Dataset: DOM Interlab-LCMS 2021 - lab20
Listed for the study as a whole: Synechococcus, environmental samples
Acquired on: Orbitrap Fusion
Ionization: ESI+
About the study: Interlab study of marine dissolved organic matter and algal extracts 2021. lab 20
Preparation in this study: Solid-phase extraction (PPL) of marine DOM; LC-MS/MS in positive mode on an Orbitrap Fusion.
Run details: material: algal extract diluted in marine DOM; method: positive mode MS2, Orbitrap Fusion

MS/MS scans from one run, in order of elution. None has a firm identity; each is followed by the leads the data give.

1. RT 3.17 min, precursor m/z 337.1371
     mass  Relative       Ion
 337.1376       100 precursor
 305.1113        28 C15H17N2O5+ (loss of CH4O)
 319.1271        28
 305.1465        18
 319.1654        17
 273.1082        14
 277.1174        14
 231.0997        12 C14H15O3+
 232.0946        12 C13H14NO3+
 287.1013        10
 291.1201        10
 291.1333        10
 189.0893         9 C12H13O2+
 320.1110         9
Tentative composition C16H21N2O6+.

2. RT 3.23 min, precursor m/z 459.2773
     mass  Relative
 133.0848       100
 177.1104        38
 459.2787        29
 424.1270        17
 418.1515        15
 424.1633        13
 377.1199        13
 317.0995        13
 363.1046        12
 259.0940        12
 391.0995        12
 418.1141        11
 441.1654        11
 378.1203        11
Composition C20H43O11+; not identified further. This scan alone may not settle the call.

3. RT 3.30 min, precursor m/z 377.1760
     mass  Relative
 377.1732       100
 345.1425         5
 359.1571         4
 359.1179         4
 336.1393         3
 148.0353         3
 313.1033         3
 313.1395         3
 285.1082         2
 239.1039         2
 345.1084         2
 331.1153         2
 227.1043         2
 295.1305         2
Composition C15H30NaO9+; not identified further. This ion alone may not settle the call.

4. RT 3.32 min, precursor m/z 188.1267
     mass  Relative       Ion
 170.1159       100 C9H16NO2+ (loss of H2O)
 125.0950        35 C8H13O+ (loss of CH5NO2)
 142.1214        25 C8H16NO+ (loss of CH2O2)
 153.0896        19 C9H13O2+ (loss of H2O + NH3)
 135.0792        19 C9H11O+ (loss of 2 H2O + NH3)
 124.1110        18 C8H14N+ (loss of CH2O2 + H2O)
 152.1056        12 C9H14NO+ (loss of 2 H2O)
 171.0999         5 C9H15O3+ (loss of NH3)
Tentatively 9-amino-9-oxononanoic acid, NC(=O)CCCCCCCC(=O)O (C9H17NO3, [M+H]+).
Ranked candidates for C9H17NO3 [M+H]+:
9-amino-9-oxononanoic acid, NC(=O)CCCCCCCC(=O)O: 0.50
8-amino-7-oxononanoic acid, CC(N)C(=O)CCCCCC(=O)O: 0.07
8-amino-2-methyl-8-oxooctanoic acid, CC(CCCCCC(N)=O)C(=O)O: 0.05
not listed: 0.38

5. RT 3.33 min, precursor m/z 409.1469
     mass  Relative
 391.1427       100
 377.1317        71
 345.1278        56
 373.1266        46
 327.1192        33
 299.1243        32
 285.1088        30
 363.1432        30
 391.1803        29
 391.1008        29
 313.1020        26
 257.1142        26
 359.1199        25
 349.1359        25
Not annotated.

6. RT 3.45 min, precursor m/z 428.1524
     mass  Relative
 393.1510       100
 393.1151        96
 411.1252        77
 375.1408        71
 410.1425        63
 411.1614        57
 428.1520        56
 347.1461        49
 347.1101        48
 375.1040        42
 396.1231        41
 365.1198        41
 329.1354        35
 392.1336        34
Tentative composition C19H26NO10+. This spectrum alone may not be enough to confirm it.

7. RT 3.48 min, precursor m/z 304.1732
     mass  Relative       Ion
 286.1620       100 C14H24NO5+ (loss of H2O)
 200.1261        60 C10H18NO3+
 218.1366        50 C10H20NO4+ (loss of C4H6O2)
 269.0998        16
 286.1419        13
 132.1006        12 C6H14NO2+
 209.0787        12 C11H13O4+ (loss of C3H13NO2)
 241.1048        11 C12H17O5+ (loss of C2H9NO)
 223.0943        10 C12H15O4+ (loss of C2H11NO2)
 258.1100         9
 251.0888         9
 255.0844         9
 272.1260         9
 251.1254         9 C14H19O4+ (loss of 2 H2O + NH3)
C14H26NO6+; most likely C14H25NO6 as [M+H]+. No structure assigned.

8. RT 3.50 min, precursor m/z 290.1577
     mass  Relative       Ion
 169.0843       100 C9H13O3+
 147.1196        49
 146.1162        38
 227.1257        26 C12H19O4+ (loss of CH5NO2)
 273.1502        23
 127.0742        20 C7H11O2+
 273.1306        20 C13H21O6+ (loss of NH3)
 255.1205        16 C13H19O5+ (loss of H2O + NH3)
 167.1049        15 C10H15O2+
 139.1105        15 C9H15O+
 144.0641        14
 213.1296        13
 272.1240        12 C13H20O6+•
 230.1154        11
Tentative composition C13H24NO6+.

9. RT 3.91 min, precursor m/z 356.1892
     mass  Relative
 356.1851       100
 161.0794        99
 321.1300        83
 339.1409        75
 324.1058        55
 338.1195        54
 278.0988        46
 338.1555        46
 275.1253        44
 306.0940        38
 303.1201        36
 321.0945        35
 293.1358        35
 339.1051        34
Low-mass fragments fit 161.0794 C7H13O4+.

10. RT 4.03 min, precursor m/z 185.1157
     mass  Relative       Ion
 167.1050       100 C10H15O2+ (loss of H2O)
 135.0428        55
 149.0947        44 C10H13O+ (loss of 2 H2O)
 121.1001        38 C9H13+ (loss of CH2O2 + H2O)
 125.0585        22 C7H9O2+ (loss of C3H8O)
 153.0531        20
 131.0843        16 C10H11+ (loss of 3 H2O)
 125.0949        15 C8H13O+ (loss of C2H4O2)
 139.1104        15 C9H15O+ (loss of CH2O2)
 139.0741        12 C8H11O2+ (loss of C2H6O)
 167.0688        10
 185.1151         7 precursor
 153.0897         5 C9H13O2+ (loss of CH4O)
 121.0637         5 C8H9O+ (loss of C2H8O2)
C10H17O3+; most likely C10H16O3 as [M+H]+. No structure assigned.

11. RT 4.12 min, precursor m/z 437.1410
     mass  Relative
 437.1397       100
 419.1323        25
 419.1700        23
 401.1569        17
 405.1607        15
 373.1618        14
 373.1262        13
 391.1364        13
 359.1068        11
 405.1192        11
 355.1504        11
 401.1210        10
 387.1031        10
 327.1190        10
C21H25O10+; most likely C21H24O10 as [M+H]+. No structure assigned.

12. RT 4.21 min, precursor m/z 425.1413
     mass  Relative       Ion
 425.1389       100 precursor
 407.1320        35
 389.1565        33
 407.1683        32
 347.1082        30
 361.1242        28 C19H21O7+ (loss of CH2O2 + H2O)
 329.1349        25 C19H21O5+ (loss of CH4O5)
 361.1615        25
 379.1338        24
 329.0989        24 C18H17O6+ (loss of C2H8O4)
 389.1206        23 C20H21O8+ (loss of 2 H2O)
 347.1443        23
 301.1042        22 C17H17O5+
 343.1505        21
C20H25O10+; most likely C20H24O10 as [M+H]+. No structure assigned.

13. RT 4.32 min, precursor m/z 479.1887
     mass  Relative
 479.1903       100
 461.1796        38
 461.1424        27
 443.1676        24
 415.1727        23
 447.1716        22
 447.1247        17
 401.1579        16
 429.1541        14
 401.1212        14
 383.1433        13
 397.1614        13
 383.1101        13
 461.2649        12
Neutral losses: 2 H2O to 443.1676, CH2O2 + H2O to 415.1727.

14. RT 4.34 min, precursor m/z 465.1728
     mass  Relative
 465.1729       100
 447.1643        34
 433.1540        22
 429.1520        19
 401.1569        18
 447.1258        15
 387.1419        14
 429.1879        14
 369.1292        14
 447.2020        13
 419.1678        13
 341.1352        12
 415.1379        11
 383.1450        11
Neutral losses: 2 H2O to 429.1520, CH2O2 to 419.1678, CH2O2 + H2O to 401.1569.

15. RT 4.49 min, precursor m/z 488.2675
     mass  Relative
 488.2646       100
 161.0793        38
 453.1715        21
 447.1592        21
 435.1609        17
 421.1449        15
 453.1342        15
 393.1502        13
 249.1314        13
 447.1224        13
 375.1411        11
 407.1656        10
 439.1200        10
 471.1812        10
Low-mass fragments fit 161.0793 C7H13O4+.

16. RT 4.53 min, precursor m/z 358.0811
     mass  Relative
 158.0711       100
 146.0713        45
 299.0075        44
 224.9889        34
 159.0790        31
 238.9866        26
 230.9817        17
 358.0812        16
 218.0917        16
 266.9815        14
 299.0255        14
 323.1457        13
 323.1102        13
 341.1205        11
Likely calcium adduct ion: CaC10H24NO8S+.

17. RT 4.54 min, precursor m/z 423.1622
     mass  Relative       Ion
 423.1609       100 precursor
 405.1524        38
 359.1447        27 C20H23O6+ (loss of CH2O2 + H2O)
 387.1408        27 C21H23O7+ (loss of 2 H2O)
 345.1288        22
 327.1200        21 C19H19O5+ (loss of C2H8O4)
 299.1251        20 C18H19O4+
 373.1231        19
 391.1432        18
 377.1568        18 C20H25O7+ (loss of CH2O2)
 317.1344        16
 341.1356        16 C20H21O5+ (loss of CH6O4)
 363.1388        15
 313.1404        15 C19H21O4+
C21H27O9+; most likely C21H26O9 as [M+H]+. No structure assigned.

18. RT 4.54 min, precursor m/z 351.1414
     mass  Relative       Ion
 351.1387       100 precursor
 333.1292        49
 287.1251        36 C17H19O4+ (loss of CH2O2 + H2O)
 273.1091        32 C16H17O4+ (loss of C2H6O3)
 245.1149        31 C15H17O3+
 305.1353        30 C17H21O5+ (loss of CH2O2)
 315.1197        23 C18H19O5+ (loss of 2 H2O)
 333.1641        23
 227.1045        23 C15H15O2+
 259.1303        23 C16H19O3+ (loss of C2H4O4)
 231.0993        22 C14H15O3+
 291.1180        21
 217.1204        20 C14H17O2+
 315.1563        18
C18H23O7+; most likely C18H22O7 as [M+H]+. No structure assigned.

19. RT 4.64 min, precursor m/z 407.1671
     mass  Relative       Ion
 407.1664       100 precursor
 389.1572        42
 343.1500        27 C20H23O5+ (loss of CH2O2 + H2O)
 329.1343        24
 371.1449        21 C21H23O6+ (loss of 2 H2O)
 311.1248        20 C19H19O4+ (loss of C2H8O4)
 361.1603        20 C20H25O6+ (loss of CH2O2)
 389.1203        19
 269.1146        17 C17H17O3+
 283.1299        17 C18H19O3+
 357.1284        16
 301.1403        16 C18H21O4+
 241.1203        15 C16H17O2+
 287.1248        14 C17H19O4+
C21H27O8+; most likely C21H26O8 as [M+H]+. No structure assigned.

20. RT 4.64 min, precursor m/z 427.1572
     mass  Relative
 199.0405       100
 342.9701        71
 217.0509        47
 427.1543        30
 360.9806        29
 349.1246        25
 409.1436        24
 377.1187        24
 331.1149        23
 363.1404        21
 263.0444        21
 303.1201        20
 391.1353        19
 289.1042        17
Tentative composition C20H27O10+.

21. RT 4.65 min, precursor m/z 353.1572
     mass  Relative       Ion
 353.1555       100 precursor
 335.1446        63
 289.1407        51 C17H21O4+ (loss of CH2O2 + H2O)
 275.1249        49 C16H19O4+ (loss of C2H6O3)
 317.1356        46 C18H21O5+ (loss of 2 H2O)
 229.1203        44 C15H17O2+
 307.1507        35 C17H23O5+ (loss of CH2O2)
 215.1048        34 C14H15O2+
 247.1304        33 C15H19O3+
 257.1147        32 C16H17O3+ (loss of C2H8O4)
 261.1088        31
 247.0940        31 C14H15O4+
 275.0885        30 C15H15O5+ (loss of C3H10O2)
 201.0892        30 C13H13O2+
C18H25O7+; most likely C18H24O7 as [M+H]+. No structure assigned.

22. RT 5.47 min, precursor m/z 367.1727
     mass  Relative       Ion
 367.1707       100 precursor
 349.1603        67
 289.1408        62 C17H21O4+ (loss of C2H6O3)
 289.1046        49 C16H17O5+ (loss of C3H10O2)
 243.1358        47 C16H19O2+
 331.1511        45 C19H23O5+ (loss of 2 H2O)
 261.1100        45 C15H17O4+
 271.1305        45 C17H19O3+ (loss of C2H8O4)
 229.1200        45 C15H17O2+
 317.1351        43 C18H21O5+ (loss of CH6O2)
 307.1501        43
 349.1241        42
 303.1565        42 C18H23O4+ (loss of CH2O2 + H2O)
 307.1140        41 C16H19O6+ (loss of C3H8O)
C19H27O7+; most likely C19H26O7 as [M+H]+. No structure assigned.

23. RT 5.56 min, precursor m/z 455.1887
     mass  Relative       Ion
 405.1511       100 C21H25O8+ (loss of CH6O2)
 437.1773        95 C22H29O9+ (loss of H2O)
 359.1454        90 C20H23O6+ (loss of C2H8O4)
 377.1563        87 C20H25O7+ (loss of C2H6O3)
 391.1707        72 C21H27O7+ (loss of CH2O2 + H2O)
 345.1296        71 C19H21O6+
 299.1253        66
 387.1405        65 C21H23O7+ (loss of CH8O3)
 419.1665        62 C22H27O8+ (loss of 2 H2O)
 327.1199        58 C19H19O5+
 331.1507        57 C19H23O5+
 377.1184        56
 363.1397        56 C19H23O7+ (loss of C3H8O3)
 317.1341        55
C22H31O10+; most likely C22H30O10 as [M+H]+. No structure assigned.

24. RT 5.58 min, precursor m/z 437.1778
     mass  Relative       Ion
 437.1756       100 precursor
 419.1671        28 C22H27O8+ (loss of H2O)
 359.1458        24 C20H23O6+ (loss of C2H6O3)
 405.1520        19
 341.1355        18 C20H21O5+ (loss of C2H8O4)
 387.1410        18 C21H23O7+ (loss of CH6O2)
 391.1723        16 C21H27O7+ (loss of CH2O2)
 373.1606        15 C21H25O6+ (loss of CH2O2 + H2O)
 401.1567        15 C22H25O7+ (loss of 2 H2O)
 299.1250        14 C18H19O4+
 419.2032        14
 313.1407        13 C19H21O4+
 377.1551        13 C20H25O7+ (loss of C2H4O2)
 327.1202        13 C19H19O5+
C22H29O9+; most likely C22H28O9 as [M+H]+. No structure assigned.

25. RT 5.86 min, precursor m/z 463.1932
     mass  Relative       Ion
 463.1912       100 precursor
 445.1828        26 C24H29O8+ (loss of H2O)
 427.1717        14 C24H27O7+ (loss of 2 H2O)
 413.1563        11 C23H25O7+ (loss of CH6O2)
 399.1772        11 C23H27O6+ (loss of CH2O2 + H2O)
 445.2192        11
 431.1680        10
 385.1613        10 C22H25O6+ (loss of C2H6O3)
 367.1508        10 C22H23O5+ (loss of C2H8O4)
 403.1722         9 C22H27O7+ (loss of C2H4O2)
 325.1406         9 C20H21O4+
 427.2079         9
 431.1307         8
 445.1459         8
C24H31O9+; most likely C24H30O9 as [M+H]+. No structure assigned.

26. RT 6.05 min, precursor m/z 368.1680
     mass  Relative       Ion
 262.1049       100 C14H16NO4+
 294.1309        30 C15H20NO5+ (loss of C3H6O2)
 368.1683        21 precursor
 336.1411        13 C17H22NO6+ (loss of CH4O)
 333.1667         9
 351.1770         9
 304.1144         8 C16H18NO5+ (loss of C2H8O2)
 351.1411         7 C18H23O7+ (loss of NH3)
 220.0944         7 C12H14NO3+
 333.1318         4
 305.1719         4
 350.1615         4
 276.1200         4
 305.1357         3
Tentative composition C18H26NO7+.

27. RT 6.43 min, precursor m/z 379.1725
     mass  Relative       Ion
 379.1702       100 precursor
 301.1406        30 C18H21O4+ (loss of C2H6O3)
 361.1610        29 C20H25O6+ (loss of H2O)
 319.1501        21
 329.1355        19 C19H21O5+ (loss of CH6O2)
 333.1662        18 C19H25O5+ (loss of CH2O2)
 347.1447        18
 283.1299        17 C18H19O3+ (loss of C2H8O4)
 255.1357        16 C17H19O2+
 315.1557        16 C19H23O4+ (loss of CH2O2 + H2O)
 287.1249        16 C17H19O4+ (loss of C3H8O3)
 273.1462        15 C17H21O3+
 241.1201        15 C16H17O2+
 343.1512        13 C20H23O5+ (loss of 2 H2O)
C20H27O7+; most likely C20H26O7 as [M+H]+. No structure assigned.

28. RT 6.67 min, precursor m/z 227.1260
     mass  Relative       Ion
 149.0947       100 C10H13O+ (loss of C2H6O3)
 195.0997        45 C11H15O3+ (loss of CH4O)
 121.1001        27  C9H13+
 167.1052        19 C10H15O2+ (loss of C2H4O2)
 209.1518        14
 131.0844        13 C10H11+ (loss of C2H8O4)
 177.0894        12 C11H13O2+ (loss of CH6O2)
 227.1258        12 precursor
 186.2200        10
 123.0794         9 C8H11O+
 167.0687         9 C9H11O3+ (loss of C3H8O)
 149.1311         8 C11H17+ (loss of CH2O4)
 153.0897         8 C9H13O2+ (loss of C3H6O2)
 191.1411         7
Composition C12H19O4+; not identified further. This scan alone may not settle the call.

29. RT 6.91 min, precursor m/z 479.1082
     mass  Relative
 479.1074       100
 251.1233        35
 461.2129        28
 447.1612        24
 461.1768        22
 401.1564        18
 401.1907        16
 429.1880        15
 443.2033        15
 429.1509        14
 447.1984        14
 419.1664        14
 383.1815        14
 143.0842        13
Low-mass fragments fit 143.0842 C11H11+.
